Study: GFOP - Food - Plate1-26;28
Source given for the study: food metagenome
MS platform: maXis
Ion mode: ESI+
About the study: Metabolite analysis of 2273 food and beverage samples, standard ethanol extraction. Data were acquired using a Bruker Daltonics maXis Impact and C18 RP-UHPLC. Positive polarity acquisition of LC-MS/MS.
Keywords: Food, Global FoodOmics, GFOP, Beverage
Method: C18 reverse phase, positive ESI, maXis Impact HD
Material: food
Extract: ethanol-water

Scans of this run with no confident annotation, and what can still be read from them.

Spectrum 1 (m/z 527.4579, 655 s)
132.0821 5
159.0913 33 C10H11N2+
160.0756 100 C10H10NO+
161.0788 11
177.1025 97 C10H13N2O+
178.1053 11
524.6019 5
527.4590 10 precursor
Best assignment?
[M+H]+ of C34H58N2O2; probably N-lignoceroyl-5-hydroxytryptamide, CCCCCCCCCCCCCCCCCCCCCCCC(=O)NCCc1c[nH]c2ccc(O)cc12 or a near isomer. Likely class: Indoles and derivatives.
Structure candidates for C34H58N2O2 [M+H]+, most likely first: N-lignoceroyl-5-hydroxytryptamide, CCCCCCCCCCCCCCCCCCCCCCCC(=O)NCCc1c[nH]c2ccc(O)cc12: 0.79 | not listed: 0.21

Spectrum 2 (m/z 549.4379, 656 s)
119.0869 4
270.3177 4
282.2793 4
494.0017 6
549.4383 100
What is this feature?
The ion is C34H58N2NaO2+. Another ion of the same compound would help confirm this.

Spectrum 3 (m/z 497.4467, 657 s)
144.0809 100 C10H10N+
145.0841 14
161.1075 4 C10H13N2+
480.4157 5
494.5651 25
495.5396 8
495.5710 10
Which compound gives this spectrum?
[M+H]+ of C33H56N2O; a weak lead is Tricosanoic acid tryptamide, CCCCCCCCCCCCCCCCCCCCCCC(=O)NCCc1c[nH]c2ccccc12 or something close to it.
Structure candidates for C33H56N2O [M+H]+, most likely first: Tricosanoic acid tryptamide, CCCCCCCCCCCCCCCCCCCCCCC(=O)NCCc1c[nH]c2ccccc12: 0.62 | not listed: 0.38

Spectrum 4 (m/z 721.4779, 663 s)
148.9976 71 C2H7NaO4P+
573.4888 17 C37H65O4+
593.4549 15
595.4697 53
596.4763 20
597.4865 100 C37H66NaO4+
598.4893 34
599.5007 21 C37H68NaO4+
719.4610 22
721.4777 52 precursor
Identity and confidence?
Ion C39H71NaO8P+, likely [M+Na]+ of C39H71O8P; structure open.
Structure candidates for C39H71O8P [M+Na]+, most likely first: CCC=CCC=CCC=CCCCCCCCC(=O)OC(COC(=O)CCCCCCCCCCCCCCC)COP(=O)(O)OCC: 0.30 | CCC=CCC=CCC=CCCCCCCCCCC(=O)OC(COC(=O)CCCCCCCCCCCCC)COP(=O)(O)OCC: 0.07 | CCCC=CCC=CCCCCCCCC(=O)OC(COC(=O)CCCCCCCC=CCCCCCCCC)COP(=O)(O)OCC: 0.04 | not listed: 0.59

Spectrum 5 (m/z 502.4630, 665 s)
121.0652 100 C8H9O+
122.0682 9
138.0912 26 C8H12NO+
502.4617 29 precursor
Best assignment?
[M+H]+ of C33H59NO2; probably N-[2-(4-hydroxyphenyl)ethyl]pentacosanamide, CCCCCCCCCCCCCCCCCCCCCCCCC(=O)NCCc1ccc(O)cc1 or a near isomer. Likely class: Phenols.
Structure candidates for C33H59NO2 [M+H]+, most likely first: N-[2-(4-hydroxyphenyl)ethyl]pentacosanamide, CCCCCCCCCCCCCCCCCCCCCCCCC(=O)NCCc1ccc(O)cc1: 0.39 | not listed: 0.61

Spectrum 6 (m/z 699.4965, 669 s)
183.0421 15 C5H12O5P+
261.2228 12
311.2614 11
313.2740 8 C19H37O3+
335.2579 10 C21H35O3+
571.4720 55 C37H63O4+
572.4745 22
573.4888 100 C37H65O4+
574.4930 42
575.4966 13
Best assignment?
[M+H]+ of C39H71O8P; a weak lead is CCC=CCC=CCC=CCCCCCCCC(=O)OC(COC(=O)CCCCCCCCCCCCCCC)COP(=O)(O)OCC or something close to it. Likely class: Glycerophospholipids.
Structure candidates for C39H71O8P [M+H]+, most likely first: CCC=CCC=CCC=CCCCCCCCC(=O)OC(COC(=O)CCCCCCCCCCCCCCC)COP(=O)(O)OCC: 0.65 | CCC=CCC=CCC=CCCCCCCCC(=O)OCC(COP(=O)(O)OCC)OC(=O)CCCCCCCCCCCCCCC (in silico): 0.04 | not listed: 0.31

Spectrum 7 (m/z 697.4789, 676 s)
135.1168 8 C10H15+
183.0443 12 C12H7O2+
261.2198 16
311.2609 15
335.2554 9
571.4731 100 C37H63O4+
572.4764 41
573.4898 75 C37H65O4+
574.4901 26
575.5026 11 C37H67O4+
Identity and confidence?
[M+H]+ of C39H69O8P; a weak lead is CCC=CCC=CCC=CCCCCCCCC(=O)OC(COC(=O)CCCCCCCC=CCCCCCC)COP(=O)(O)OCC or something close to it. Likely class: Glycerophospholipids.
Structure candidates for C39H69O8P [M+H]+, most likely first: CCC=CCC=CCC=CCCCCCCCC(=O)OC(COC(=O)CCCCCCCC=CCCCCCC)COP(=O)(O)OCC: 0.17 | CCC=CCC=CCC=CCCCCCCCCCC(=O)OC(COC(=O)CCCCCCCC=CCCCC)COP(=O)(O)OCC: 0.06 | CCC=CCC=CCC=CCCCCCCCC(=O)OCC(COP(=O)(O)OCC)OC(=O)CCCCCCCC=CCCCCCC (in silico): 0.04 | not listed: 0.73

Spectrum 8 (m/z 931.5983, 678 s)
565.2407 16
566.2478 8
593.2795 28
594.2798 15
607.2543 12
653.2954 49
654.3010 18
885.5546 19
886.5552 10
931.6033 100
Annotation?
Mass differences fit C2H6O to 885.5546. Formula: undetermined. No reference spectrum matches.

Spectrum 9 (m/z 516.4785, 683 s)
121.0648 100 C8H9O+
122.0678 9
138.0914 32 C8H12NO+
516.4780 38 precursor
Which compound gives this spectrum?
[M+H]+ of C34H61NO2; a weak lead is N-[2-(4-hydroxyphenyl)ethyl]hexacosanamide, CCCCCCCCCCCCCCCCCCCCCCCCCC(=O)NCCc1ccc(O)cc1 or something close to it.
Structure candidates for C34H61NO2 [M+H]+, most likely first: N-[2-(4-hydroxyphenyl)ethyl]hexacosanamide, CCCCCCCCCCCCCCCCCCCCCCCCCC(=O)NCCc1ccc(O)cc1: 0.57 | not listed: 0.43

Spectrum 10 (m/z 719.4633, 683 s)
148.9977 100 C2H7NaO4P+
571.4695 13
573.4858 20
574.4941 8
593.4543 60
594.4572 24
595.4717 39 C37H64NaO4+
596.4725 9
597.4887 29
719.4619 50 precursor
Best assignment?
Ion C39H69NaO8P+, likely [M+Na]+ of C39H69O8P; structure open. Likely class: Glycerophospholipids.
Structure candidates for C39H69O8P [M+Na]+, most likely first: CCC=CCC=CCC=CCCCCCCCC(=O)OC(COC(=O)CCCCCCCC=CCCCCCC)COP(=O)(O)OCC: 0.30 | CCC=CCC=CCC=CCCCCCCCCCC(=O)OC(COC(=O)CCCCCCCC=CCCCC)COP(=O)(O)OCC: 0.04 | CCC=CCC=CCC=CCCCCCCCC(=O)OCC(COP(=O)(O)OCC)OC(=O)CCCCCCCC=CCCCCCC (in silico): 0.04 | not listed: 0.62

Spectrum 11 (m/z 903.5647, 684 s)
537.2495 13 C32H33N4O4+
538.2576 28
565.2473 23 C33H33N4O5+
566.2495 12 C33H34N4O5+•
607.2560 17 C35H35N4O6+
625.2657 84 C35H37N4O7+
626.2697 32
885.5468 19
886.5533 14
903.5618 100 precursor
Best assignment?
[M+H]+ of C55H74N4O7; a weak lead is C=Cc1c(C)c2cc3nc(c4c5nc(cc6[nH]c(cc1[nH]2)c(C)c6CC)C(C)=C5C(=O)OC4(O)C(=O)OC)C(CCC(=O)OCC=C(C)CCCC(C)CCCC(C)CCCC(C)C)C3C or something close to it. A better scan would help confirm this.
Structure candidates for C55H74N4O7 [M+H]+, most likely first: C=Cc1c(C)c2cc3nc(c4c5nc(cc6[nH]c(cc1[nH]2)c(C)c6CC)C(C)=C5C(=O)OC4(O)C(=O)OC)C(CCC(=O)OCC=C(C)CCCC(C)CCCC(C)CCCC(C)C)C3C: 0.57 | not listed: 0.43

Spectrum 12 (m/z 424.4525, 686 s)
115.9627 2
172.1688 3 C10H22NO+
200.2020 13 C12H26NO+
228.2294 2
256.2655 4
424.4524 100 precursor
Annotation?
[M+H]+ of C28H57NO; a weak lead is N-hexadecyldodecanamide, CCCCCCCCCCCCCCCCNC(=O)CCCCCCCCCCC or something close to it.
Structure candidates for C28H57NO [M+H]+, most likely first: N-hexadecyldodecanamide, CCCCCCCCCCCCCCCCNC(=O)CCCCCCCCCCC: 0.14 | N-octadecyldecanamide, CCCCCCCCCCCCCCCCCCNC(=O)CCCCCCCCC: 0.12 | N-dodecylhexadecanamide, CCCCCCCCCCCCCCCC(=O)NCCCCCCCCCCCC: 0.07 | not listed: 0.67

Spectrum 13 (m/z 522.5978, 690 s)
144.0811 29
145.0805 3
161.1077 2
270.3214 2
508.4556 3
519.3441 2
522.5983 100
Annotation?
The ion is C36H76N+. A better scan would help confirm this.

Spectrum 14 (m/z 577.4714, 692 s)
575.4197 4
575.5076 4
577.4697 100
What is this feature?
Best ion formula, uncertain: C36H62N2NaO2+. Another ion of the same compound would help confirm this.

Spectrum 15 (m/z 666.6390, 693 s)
262.2538 36 C18H32N+
280.2613 29
298.2739 43 C18H36NO2+
316.2860 17 C18H38NO3+
368.3909 27
630.6158 13 C42H80NO2+
648.6280 100 C42H82NO3+
649.6313 50
650.6464 12
666.6378 24 precursor
Best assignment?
Tentatively the lipid Cer 42:1;O3 (C42H83NO4, [M+H]+).
